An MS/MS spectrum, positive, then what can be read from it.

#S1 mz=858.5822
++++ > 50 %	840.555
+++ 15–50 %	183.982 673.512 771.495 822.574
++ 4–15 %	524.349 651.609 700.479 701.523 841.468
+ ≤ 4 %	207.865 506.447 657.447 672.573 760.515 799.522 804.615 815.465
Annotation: Ion formula probably C46H85NO11P+. This scan alone may not settle the call. tR 1768 s.

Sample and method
Organism: Mus musculus
Mass spectrometer: LTQ Orbitrap Velos
Preparation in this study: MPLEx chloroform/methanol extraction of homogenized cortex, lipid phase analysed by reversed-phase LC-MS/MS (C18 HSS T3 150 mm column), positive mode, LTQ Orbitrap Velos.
Sample metadata: treatment: wild-type West Nile virus; time: 1 days; strain: C57BL/6J; extract: MPLEx chloroform/methanol, lipid phase; material: brain cortex; method: LC-MS/MS lipidomics, positive mode, C18 150 mm
Dataset: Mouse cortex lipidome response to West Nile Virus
Tags: omics, lipidomics, WNV
